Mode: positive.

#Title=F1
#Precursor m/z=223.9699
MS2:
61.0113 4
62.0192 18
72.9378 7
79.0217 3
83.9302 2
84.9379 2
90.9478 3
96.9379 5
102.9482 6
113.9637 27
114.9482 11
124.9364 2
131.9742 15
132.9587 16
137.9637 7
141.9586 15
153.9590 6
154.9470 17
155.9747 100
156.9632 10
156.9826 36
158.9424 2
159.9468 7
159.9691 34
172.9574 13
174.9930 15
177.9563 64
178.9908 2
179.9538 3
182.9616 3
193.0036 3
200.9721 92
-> Likely inorganic or metal-containing ion. Estimated probability 0.80. RT = 245 s

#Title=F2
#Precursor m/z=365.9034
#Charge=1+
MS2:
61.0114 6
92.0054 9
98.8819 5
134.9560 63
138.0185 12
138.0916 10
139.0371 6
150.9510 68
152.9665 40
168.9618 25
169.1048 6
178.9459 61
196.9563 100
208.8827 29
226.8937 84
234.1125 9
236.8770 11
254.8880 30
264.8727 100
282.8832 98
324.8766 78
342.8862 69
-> Likely inorganic or metal-containing ion. Estimated probability 0.80. RT = 247 s

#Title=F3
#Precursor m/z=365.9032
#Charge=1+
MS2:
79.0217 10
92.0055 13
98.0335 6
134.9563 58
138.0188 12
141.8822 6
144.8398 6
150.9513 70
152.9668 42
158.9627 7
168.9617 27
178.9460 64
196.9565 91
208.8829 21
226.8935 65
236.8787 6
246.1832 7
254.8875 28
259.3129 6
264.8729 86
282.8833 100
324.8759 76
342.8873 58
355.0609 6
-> Likely inorganic or metal-containing ion. Estimated probability 0.80. RT = 244 s

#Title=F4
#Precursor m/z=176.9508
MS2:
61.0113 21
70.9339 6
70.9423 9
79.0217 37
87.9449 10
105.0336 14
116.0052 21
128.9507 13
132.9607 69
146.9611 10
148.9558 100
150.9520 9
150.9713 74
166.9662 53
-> Tentative composition C6H3Cl2O2+. Some main peaks are unassigned, so the spectrum may be mixed. RT = 239 s

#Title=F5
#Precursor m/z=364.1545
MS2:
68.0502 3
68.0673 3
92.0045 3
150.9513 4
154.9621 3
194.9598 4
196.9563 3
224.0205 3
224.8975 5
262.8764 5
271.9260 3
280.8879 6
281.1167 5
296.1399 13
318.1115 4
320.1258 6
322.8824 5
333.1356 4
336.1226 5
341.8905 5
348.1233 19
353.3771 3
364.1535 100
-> Precursor loses C2H4 to 336.1226, C2H6O to 318.1115. Low-mass fragments fit 68.0502 C4H6N+. RT = 233 s

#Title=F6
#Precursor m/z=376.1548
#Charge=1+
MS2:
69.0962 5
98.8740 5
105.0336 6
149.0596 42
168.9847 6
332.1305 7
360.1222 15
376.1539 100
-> Tentative composition C23H22NO4+. Estimated probability 0.54. RT = 241 s.
Assigned peaks: 105.0336 C7H5O+; 149.0596 C9H9O2+; 332.1305 C21H18NO3+ (C2H4O lost); 360.1222 C22H18NO4+ (CH4 lost); 376.1539 C23H22NO4+ (precursor)

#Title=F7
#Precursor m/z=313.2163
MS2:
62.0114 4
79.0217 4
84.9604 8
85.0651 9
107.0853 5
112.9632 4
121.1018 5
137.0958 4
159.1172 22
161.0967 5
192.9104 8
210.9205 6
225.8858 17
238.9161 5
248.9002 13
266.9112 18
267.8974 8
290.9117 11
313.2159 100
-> Tentative composition C21H29O2+. RT = 236 s

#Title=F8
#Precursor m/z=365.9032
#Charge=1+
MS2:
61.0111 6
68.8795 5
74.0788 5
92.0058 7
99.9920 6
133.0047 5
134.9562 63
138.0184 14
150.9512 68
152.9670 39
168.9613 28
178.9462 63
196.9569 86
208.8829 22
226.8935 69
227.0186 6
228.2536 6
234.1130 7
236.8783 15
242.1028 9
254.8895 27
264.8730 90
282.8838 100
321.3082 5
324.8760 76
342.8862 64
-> Likely inorganic or metal-containing ion. Estimated probability 0.80. RT = 231 s

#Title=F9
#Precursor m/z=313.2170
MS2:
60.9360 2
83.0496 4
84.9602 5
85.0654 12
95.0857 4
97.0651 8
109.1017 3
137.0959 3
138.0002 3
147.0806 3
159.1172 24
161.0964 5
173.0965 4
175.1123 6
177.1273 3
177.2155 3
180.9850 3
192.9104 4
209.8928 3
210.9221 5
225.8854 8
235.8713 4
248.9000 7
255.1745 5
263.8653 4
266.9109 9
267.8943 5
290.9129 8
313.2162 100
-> Tentative composition C21H29O2+. Estimated probability 0.81. RT = 231 s.
Assigned peaks: 83.0496 C5H7O+; 85.0654 C5H9O+; 95.0857 C7H11+; 97.0651 C6H9O+; 109.1017 C8H13+; 137.0959 C9H13O+ (C12H16O lost); 147.0806 C10H11O+ (C11H18O lost); 159.1172 C12H15+ (C9H14O2 lost); 161.0964 C11H13O+ (C10H16O lost); 173.0965 C12H13O+ (C9H16O lost); 175.1123 C12H15O+ (C9H14O lost); 177.1273 C12H17O+ (C9H12O lost); 255.1745 C18H23O+ (C3H6O lost); 313.2162 C21H29O2+ (precursor)

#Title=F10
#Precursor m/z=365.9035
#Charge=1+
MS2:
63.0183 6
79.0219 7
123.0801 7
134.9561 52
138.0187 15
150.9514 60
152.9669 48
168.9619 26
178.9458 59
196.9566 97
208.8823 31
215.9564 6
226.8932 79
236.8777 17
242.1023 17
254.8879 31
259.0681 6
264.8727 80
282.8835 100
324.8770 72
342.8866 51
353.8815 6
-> Likely inorganic or metal-containing ion. Estimated probability 0.80. RT = 234 s

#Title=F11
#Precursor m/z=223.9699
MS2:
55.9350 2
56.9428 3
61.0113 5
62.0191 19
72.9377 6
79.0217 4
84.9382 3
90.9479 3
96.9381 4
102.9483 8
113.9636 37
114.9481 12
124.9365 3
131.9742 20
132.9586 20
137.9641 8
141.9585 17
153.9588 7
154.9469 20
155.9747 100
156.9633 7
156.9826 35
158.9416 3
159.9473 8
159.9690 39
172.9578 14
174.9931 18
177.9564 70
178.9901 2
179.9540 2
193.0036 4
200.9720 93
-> Likely inorganic or metal-containing ion. Estimated probability 0.80. RT = 238 s

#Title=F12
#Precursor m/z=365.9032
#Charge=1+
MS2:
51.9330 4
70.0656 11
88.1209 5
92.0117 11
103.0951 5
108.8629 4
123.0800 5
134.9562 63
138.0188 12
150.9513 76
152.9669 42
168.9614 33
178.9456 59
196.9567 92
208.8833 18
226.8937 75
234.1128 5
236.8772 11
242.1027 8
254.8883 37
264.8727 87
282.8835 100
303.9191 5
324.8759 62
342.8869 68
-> Likely inorganic or metal-containing ion. Estimated probability 0.80. RT = 237 s

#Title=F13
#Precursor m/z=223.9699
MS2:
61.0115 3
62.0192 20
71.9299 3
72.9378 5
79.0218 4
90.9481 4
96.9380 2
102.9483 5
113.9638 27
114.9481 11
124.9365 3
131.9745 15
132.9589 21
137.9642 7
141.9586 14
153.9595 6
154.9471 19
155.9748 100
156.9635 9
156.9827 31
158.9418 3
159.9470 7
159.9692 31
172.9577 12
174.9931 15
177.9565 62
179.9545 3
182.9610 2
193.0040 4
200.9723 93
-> Likely inorganic or metal-containing ion. Estimated probability 0.80. RT = 233 s

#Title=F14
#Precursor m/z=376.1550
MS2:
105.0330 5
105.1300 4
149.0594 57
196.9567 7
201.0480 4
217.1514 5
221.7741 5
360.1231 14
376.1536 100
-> Tentative composition C23H22NO4+. Estimated probability 0.54. RT = 238 s.
Assigned peaks: 105.0330 C7H5O+; 149.0594 C9H9O2+; 360.1231 C22H18NO4+ (CH4 lost); 376.1536 C23H22NO4+ (precursor)

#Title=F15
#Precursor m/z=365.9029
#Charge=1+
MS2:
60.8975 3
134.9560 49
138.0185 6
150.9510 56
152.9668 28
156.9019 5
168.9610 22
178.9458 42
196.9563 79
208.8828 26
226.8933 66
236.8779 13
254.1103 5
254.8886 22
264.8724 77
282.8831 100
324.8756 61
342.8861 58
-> Likely inorganic or metal-containing ion. Estimated probability 0.80. RT = 242 s

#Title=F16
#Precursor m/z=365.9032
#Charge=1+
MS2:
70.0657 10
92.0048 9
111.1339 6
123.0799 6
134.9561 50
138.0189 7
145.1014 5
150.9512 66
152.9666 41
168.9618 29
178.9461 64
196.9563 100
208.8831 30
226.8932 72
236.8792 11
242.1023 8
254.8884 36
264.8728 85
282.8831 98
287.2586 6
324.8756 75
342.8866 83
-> Likely inorganic or metal-containing ion. Estimated probability 0.80. RT = 239 s

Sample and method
MS platform: LTQ Orbitrap
Preparation in this study: Pure compounds analysed on an LTQ Orbitrap in positive ionisation mode.
Run type: standard
Material: pure plant-derived natural compound
Method: LTQ Orbitrap, positive mode
Study: MSMS-Chooser-[PF021361-STds]
Keywords: Natural Products, Plant isolated compounds, Pure compounds
Accession: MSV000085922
